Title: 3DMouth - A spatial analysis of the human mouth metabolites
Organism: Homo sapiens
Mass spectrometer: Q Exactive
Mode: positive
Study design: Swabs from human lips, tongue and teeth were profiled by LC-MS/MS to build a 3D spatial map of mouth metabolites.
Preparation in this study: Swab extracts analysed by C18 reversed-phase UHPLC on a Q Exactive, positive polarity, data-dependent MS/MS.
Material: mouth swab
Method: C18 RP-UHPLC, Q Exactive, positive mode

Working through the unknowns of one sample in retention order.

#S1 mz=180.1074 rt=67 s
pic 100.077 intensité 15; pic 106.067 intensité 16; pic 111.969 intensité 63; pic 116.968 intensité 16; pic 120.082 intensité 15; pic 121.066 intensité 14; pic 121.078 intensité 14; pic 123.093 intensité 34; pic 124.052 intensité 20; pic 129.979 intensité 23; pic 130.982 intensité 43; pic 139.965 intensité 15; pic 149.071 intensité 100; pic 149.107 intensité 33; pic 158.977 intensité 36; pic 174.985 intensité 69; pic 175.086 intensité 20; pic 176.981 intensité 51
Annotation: No confident match or formula.

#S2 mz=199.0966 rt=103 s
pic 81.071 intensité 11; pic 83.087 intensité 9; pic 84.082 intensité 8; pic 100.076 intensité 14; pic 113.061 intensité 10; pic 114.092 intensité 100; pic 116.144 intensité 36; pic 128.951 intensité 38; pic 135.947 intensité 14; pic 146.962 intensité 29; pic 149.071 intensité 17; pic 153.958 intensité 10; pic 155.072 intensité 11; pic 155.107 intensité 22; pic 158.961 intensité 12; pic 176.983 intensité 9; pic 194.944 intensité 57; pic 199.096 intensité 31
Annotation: Tentative composition C10H15O4+. Another ion of the same compound would help confirm this. Some main peaks are unassigned, so the spectrum may be mixed.

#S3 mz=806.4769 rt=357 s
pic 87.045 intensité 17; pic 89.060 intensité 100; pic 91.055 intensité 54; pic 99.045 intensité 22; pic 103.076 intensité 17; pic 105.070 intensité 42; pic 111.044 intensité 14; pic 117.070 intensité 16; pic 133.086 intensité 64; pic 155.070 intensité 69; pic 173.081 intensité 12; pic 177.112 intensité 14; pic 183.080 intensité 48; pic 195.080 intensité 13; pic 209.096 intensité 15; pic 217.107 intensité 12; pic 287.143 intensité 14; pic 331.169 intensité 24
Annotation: Low-mass fragments fit 105.070 C8H9+, 91.055 C7H7+, 89.060 C4H9O2+, 87.045 C4H7O2+.

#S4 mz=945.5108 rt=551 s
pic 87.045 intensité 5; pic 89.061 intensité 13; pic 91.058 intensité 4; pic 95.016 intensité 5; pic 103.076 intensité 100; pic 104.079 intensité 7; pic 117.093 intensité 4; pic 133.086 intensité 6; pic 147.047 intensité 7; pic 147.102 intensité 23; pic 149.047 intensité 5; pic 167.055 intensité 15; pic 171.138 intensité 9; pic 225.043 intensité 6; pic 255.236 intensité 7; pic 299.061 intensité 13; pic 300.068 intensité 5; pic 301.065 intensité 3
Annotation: Low-mass fragments fit 89.061 C4H9O2+, 87.045 C4H7O2+.
